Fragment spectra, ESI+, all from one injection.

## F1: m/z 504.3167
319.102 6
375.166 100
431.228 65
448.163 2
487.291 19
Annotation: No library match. Formula candidates: C25H46NO9+, score 0.89. If right, neutral C25H42O9, [M+NH4]+. Under C25H46NO9+: main product ions: 487.291 C25H43O9+, 431.228 C21H35O9+, 375.166 C17H27O9+, 319.102 C13H19O9+. Losses from the precursor: NH3 to 487.291. tR 900 s.

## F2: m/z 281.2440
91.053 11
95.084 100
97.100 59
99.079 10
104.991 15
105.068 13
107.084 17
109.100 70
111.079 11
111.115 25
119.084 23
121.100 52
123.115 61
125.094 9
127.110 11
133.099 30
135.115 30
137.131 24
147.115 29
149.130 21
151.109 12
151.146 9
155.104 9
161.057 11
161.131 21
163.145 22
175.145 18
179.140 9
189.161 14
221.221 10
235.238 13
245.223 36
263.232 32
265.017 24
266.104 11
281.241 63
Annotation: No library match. No confident formula. Losses from the precursor: 2 H2O to 245.223, CH2O2 to 235.238. tR 924 s.

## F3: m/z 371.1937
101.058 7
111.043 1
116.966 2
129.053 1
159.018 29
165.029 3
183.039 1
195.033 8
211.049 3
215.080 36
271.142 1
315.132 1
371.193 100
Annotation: Likely metal adduct ion. Estimated probability 0.51. tR 937 s.

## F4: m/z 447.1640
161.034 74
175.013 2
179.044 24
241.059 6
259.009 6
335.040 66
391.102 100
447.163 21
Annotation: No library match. Formula candidates: C22H24N4NaO5+, score 0.13. Losses from the precursor: C4H8 to 391.102. tR 946 s.

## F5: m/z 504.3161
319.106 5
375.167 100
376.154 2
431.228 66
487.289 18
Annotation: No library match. Formula candidates: C26H50NO4S2+, score 0.17. Losses from the precursor: NH3 to 487.289. tR 961 s.

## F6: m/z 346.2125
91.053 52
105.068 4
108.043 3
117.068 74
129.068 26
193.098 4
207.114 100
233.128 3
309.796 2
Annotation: Ion formula probably C19H28N3O3+. tR 973 s.

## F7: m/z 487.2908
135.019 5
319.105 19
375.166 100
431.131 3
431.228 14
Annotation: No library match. Formula candidates: C26H39N4O5+, score 0.10. Losses from the precursor: C4H8 to 431.228. tR 985 s.

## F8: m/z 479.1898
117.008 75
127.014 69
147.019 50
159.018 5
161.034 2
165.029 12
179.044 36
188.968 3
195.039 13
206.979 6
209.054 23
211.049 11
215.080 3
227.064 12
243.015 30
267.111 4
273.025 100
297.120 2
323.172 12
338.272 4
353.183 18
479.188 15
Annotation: Likely calcium adduct ion: CaC18H35N2O10+. Estimated probability 0.51. tR 987 s.

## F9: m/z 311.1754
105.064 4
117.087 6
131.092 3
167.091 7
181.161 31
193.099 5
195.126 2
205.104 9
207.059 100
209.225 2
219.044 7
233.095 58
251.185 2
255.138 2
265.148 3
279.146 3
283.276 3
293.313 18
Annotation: Ion formula probably C19H23N2O2+. Much of the strong signal is not assigned to this ion. tR 995 s.

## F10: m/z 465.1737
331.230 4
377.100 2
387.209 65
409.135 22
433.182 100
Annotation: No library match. No confident formula. tR 1007 s.

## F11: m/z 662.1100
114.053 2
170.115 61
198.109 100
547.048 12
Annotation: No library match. Formula candidates: C23H30NNaO18P+, score 0.14. tR 1030 s.

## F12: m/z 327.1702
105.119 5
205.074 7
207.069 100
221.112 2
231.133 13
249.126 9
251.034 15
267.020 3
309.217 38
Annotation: Ion formula probably C19H23N2O3+. A better scan would help confirm this. tR 1035 s.

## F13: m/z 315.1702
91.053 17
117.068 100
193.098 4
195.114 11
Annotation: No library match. Formula candidates: C14H29NaO4P+, score 0.14. tR 1037 s.

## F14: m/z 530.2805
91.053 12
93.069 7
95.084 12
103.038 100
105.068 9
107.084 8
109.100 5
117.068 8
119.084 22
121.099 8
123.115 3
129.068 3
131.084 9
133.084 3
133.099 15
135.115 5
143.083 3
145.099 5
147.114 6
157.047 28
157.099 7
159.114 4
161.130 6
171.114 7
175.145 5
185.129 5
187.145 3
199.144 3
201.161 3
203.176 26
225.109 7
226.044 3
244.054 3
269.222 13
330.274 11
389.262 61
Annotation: Ion formula probably C22H44NO13+. This spectrum alone may not be enough to confirm it. tR 1039 s.

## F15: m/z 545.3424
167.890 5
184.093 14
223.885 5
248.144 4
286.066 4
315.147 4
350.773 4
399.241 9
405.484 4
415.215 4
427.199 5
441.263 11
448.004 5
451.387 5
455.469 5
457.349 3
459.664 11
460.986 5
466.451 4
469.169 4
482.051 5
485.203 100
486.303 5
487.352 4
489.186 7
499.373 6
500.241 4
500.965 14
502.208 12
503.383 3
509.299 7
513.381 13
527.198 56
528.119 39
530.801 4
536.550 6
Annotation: Ion formula probably C26H52NNaO7P+. The selected precursor is its M+1 isotope peak. tR 1046 s.

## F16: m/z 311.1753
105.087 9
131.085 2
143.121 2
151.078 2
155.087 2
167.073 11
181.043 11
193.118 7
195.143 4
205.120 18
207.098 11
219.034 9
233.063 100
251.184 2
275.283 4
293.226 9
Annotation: Ion formula probably C19H23N2O2+. A better scan would help confirm this. Much of the strong signal is not assigned to this ion. tR 1098 s.

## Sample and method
Organism or sample type: Homo sapiens
Acquired on: LTQ Orbitrap Velos
Study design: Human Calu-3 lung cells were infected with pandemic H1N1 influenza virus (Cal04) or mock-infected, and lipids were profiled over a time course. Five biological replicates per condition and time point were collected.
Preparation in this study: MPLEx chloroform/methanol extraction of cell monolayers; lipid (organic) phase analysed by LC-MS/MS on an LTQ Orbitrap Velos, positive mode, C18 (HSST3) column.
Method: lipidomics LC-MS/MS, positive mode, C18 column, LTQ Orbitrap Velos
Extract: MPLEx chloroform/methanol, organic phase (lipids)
Time: 48 h
Material: cultured lung cells, lipid extract
Strain: Calu-3
Treatment: pandemic H1N1 influenza virus (Cal04)
Study: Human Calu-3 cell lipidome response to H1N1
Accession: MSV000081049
